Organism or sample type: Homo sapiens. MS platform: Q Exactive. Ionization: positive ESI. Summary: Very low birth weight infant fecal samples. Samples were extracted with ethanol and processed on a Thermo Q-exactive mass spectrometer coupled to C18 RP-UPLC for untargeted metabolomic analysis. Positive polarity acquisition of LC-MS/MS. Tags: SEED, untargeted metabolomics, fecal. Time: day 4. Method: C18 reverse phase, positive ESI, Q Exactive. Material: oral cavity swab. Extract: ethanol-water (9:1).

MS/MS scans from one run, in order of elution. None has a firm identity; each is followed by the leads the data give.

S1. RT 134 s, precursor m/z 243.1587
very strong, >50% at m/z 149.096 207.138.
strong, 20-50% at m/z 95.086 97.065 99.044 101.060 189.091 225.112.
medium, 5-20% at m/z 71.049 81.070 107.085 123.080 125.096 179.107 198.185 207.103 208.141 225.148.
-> Ion C13H23O4+, likely [M+H]+ of C13H22O4; structure open. (p = 0.89).
Peak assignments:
- m/z 225.148 C13H21O3+
- m/z 207.138 C13H19O2+
- m/z 179.107 C11H15O2+
- m/z 149.096 C10H13O+
- m/z 107.085 C8H11+
- m/z 101.060 C5H9O2+
- m/z 99.044 C5H7O2+
- m/z 97.065 C6H9O+
- m/z 95.086 C7H11+
- m/z 81.070 C6H9+
- m/z 71.049 C4H7O+

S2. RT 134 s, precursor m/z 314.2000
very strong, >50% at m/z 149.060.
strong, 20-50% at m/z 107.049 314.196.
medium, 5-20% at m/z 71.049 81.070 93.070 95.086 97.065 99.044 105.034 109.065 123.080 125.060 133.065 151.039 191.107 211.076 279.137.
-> Small ions: 95.086 C7H11+, 93.070 C7H9+, 81.070 C6H9+.

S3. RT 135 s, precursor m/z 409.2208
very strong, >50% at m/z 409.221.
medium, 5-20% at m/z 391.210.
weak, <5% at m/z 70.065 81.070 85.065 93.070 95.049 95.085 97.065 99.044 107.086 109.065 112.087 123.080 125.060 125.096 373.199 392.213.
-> Losses from the precursor: H2O to 391.210. Small ions: 107.086 C8H11+, 95.085 C7H11+, 93.070 C7H9+, 81.070 C6H9+, 70.065 C4H8N+. Commonly read as 70.065 (proline immonium), though other structures fit. Formula candidates: C17H33N2O9+ (score 0.15, explains 100%).

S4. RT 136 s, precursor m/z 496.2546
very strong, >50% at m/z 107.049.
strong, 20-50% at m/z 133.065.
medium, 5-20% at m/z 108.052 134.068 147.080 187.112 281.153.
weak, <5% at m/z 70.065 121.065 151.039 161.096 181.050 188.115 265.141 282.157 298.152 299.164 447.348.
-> [M+NH4]+ of C25H34O9; a weak lead is OCC1OC(OC(CCc2ccc(O)cc2)CC(O)CCc2ccc(O)cc2)C(O)C(O)C1O or something close to it. (p = 0.51).
Ranked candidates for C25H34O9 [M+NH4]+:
- OCC1OC(OC(CCc2ccc(O)cc2)CC(O)CCc2ccc(O)cc2)C(O)C(O)C1O: 0.51
- OCC1OC(OC(CCc2ccc(O)cc2)C(O)CCCc2ccc(O)cc2)C(O)C(O)C1O: 0.06
- none of these: 0.43
Peak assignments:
- m/z 187.112 C13H15O+
- m/z 161.096 C11H13O+
- m/z 147.080 C10H11O+
- m/z 133.065 C9H9O+
- m/z 107.049 C7H7O+

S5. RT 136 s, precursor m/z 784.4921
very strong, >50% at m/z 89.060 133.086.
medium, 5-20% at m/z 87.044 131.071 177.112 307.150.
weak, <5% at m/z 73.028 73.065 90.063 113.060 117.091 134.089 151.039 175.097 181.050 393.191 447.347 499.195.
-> [M+NH4]+ of C34H70O18, probably HO-PEG17-OH, OCCOCCOCCOCCOCCOCCOCCOCCOCCOCCOCCOCCOCCOCCOCCOCCOCCO. Class: Organooxygen compounds. (p = 0.87).
Ranked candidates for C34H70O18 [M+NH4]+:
- HO-PEG17-OH, OCCOCCOCCOCCOCCOCCOCCOCCOCCOCCOCCOCCOCCOCCOCCOCCOCCO: 0.87
- none of these: 0.13
Peak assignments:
- m/z 307.150 C24H19+
- m/z 177.112 C8H17O4+ (*CCOCCOCCOCCO)
- m/z 133.086 C6H13O3+ (*CCOCCOCCO)
- m/z 131.071 C6H11O3+
- m/z 89.060 C4H9O2+ (*CCOCCO)
- m/z 87.044 C4H7O2+

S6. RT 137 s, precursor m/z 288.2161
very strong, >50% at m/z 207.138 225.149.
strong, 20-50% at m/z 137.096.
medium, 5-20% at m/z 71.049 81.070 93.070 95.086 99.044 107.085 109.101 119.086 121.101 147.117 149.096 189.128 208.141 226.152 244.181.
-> Ion C15H30NO4+, likely [M+NH4]+ of C15H26O4; structure open. (p = 0.81).
Peak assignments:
- m/z 225.149 C13H21O3+
- m/z 207.138 C13H19O2+
- m/z 189.128 C13H17O+
- m/z 149.096 C10H13O+
- m/z 147.117 C11H15+
- m/z 137.096 C9H13O+
- m/z 119.086 C9H11+
- m/z 109.101 C8H13+
- m/z 107.085 C8H11+
- m/z 99.044 C5H7O2+
- m/z 95.086 C7H11+
- m/z 93.070 C7H9+
- m/z 81.070 C6H9+
- m/z 71.049 C4H7O+

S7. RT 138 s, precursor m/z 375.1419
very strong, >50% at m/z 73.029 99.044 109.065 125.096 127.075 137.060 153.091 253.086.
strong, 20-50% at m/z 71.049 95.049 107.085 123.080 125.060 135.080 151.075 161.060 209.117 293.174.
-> Formula candidates: C20H23O7+ (score 0.78, explains 96%); C18H24NaO7+ (score 0.13, explains 96%). If right, neutral C20H22O7, [M+H]+. If C20H23O7+: fragment formulas: 253.086 C16H13O3+, 209.117 C12H17O3+, 161.060 C10H9O2+, 153.091 C9H13O2+, 151.075 C9H11O2+, 137.060 C8H9O2+, 135.080 C9H11O+, 127.075 C7H11O2+, 125.060 C7H9O2+, 109.065 C7H9O+, 107.085 C8H11+, 99.044 C5H7O2+, 95.049 C6H7O+, 73.029 C3H5O2+, 71.049 C4H7O+.

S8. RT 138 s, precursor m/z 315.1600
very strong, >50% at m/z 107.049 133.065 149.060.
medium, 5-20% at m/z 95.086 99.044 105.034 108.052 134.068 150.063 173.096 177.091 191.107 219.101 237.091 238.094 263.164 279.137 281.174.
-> Likely Platyphyllonol, O=C(CCc1ccc(O)cc1)CC(O)CCc1ccc(O)cc1 or a close isomer (C19H22O4, [M+H]+). (p = 0.77).
Ranked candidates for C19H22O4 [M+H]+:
- Platyphyllonol, O=C(CCc1ccc(O)cc1)CC(O)CCc1ccc(O)cc1: 0.37
- none of these: 0.63
Peak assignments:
- m/z 279.137 C19H19O2+
- m/z 237.091 C16H13O2+
- m/z 219.101 C13H15O3+
- m/z 191.107 C12H15O2+
- m/z 177.091 C11H13O2+
- m/z 173.096 C12H13O+
- m/z 149.060 C9H9O2+
- m/z 133.065 C9H9O+
- m/z 107.049 C7H7O+
- m/z 105.034 C7H5O+
- m/z 99.044 C5H7O2+
- m/z 95.086 C7H11+
